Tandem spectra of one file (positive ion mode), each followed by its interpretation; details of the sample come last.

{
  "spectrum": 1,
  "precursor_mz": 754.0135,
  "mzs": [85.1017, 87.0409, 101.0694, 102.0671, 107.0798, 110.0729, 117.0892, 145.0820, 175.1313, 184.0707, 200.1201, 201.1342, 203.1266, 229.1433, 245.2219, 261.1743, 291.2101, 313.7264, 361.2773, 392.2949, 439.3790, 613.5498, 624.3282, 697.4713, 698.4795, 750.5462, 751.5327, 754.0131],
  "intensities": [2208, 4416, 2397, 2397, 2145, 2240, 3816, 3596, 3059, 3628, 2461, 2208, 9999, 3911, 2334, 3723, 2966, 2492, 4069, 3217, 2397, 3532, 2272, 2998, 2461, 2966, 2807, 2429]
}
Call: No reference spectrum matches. No formula scored well. Fragments with one fitting formula: 107.0798 C3H11N2O2+, 101.0694 C4H9N2O+, 85.1017 C6H13+. Elutes at 614 s.

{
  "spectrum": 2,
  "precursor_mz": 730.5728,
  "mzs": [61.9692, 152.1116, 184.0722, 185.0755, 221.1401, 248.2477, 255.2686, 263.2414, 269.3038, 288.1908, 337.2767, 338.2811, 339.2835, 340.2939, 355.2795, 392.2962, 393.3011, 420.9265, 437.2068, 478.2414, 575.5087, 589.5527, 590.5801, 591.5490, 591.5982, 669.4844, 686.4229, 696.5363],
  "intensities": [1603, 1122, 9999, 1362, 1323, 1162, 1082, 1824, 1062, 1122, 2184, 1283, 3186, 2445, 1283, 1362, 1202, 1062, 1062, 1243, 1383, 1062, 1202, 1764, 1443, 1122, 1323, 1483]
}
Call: Ion formula probably C41H81NO7P+. Likely class: Glycerophospholipids. Elutes at 634 s.
Annotated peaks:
255.2686 C17H35O+
589.5527 C39H73O3+
696.5363 C40H75NO6P+

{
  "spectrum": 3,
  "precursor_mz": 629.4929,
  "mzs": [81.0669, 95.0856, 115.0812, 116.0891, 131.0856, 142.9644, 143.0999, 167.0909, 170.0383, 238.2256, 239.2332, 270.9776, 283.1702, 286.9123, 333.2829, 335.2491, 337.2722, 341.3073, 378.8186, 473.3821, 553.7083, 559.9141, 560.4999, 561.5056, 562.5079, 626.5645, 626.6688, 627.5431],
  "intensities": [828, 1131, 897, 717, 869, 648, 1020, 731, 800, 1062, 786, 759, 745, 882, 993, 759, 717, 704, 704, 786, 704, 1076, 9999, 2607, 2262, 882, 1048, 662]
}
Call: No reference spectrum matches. No formula scored well. Fragments with one fitting formula: 131.0856 C10H11+, 95.0856 C7H11+. Elutes at 766 s.

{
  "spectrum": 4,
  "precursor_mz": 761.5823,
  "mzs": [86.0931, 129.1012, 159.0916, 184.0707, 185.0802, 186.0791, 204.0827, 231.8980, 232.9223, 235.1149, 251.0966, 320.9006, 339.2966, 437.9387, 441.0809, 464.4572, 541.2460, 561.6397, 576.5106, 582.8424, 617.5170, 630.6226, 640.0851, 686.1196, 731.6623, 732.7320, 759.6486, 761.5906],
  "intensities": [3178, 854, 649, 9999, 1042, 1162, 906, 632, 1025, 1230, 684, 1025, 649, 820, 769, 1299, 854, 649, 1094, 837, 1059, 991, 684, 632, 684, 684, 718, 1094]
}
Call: Ion formula probably C41H82N2O8P+. Elutes at 808 s.

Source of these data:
Source given for the study: Homo sapiens
Acquired on: maXis
Preparation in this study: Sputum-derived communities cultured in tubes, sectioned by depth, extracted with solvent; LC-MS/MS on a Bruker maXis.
Material: sputum culture section
Treatment: untreated
Project: 3D WinCF Tubes
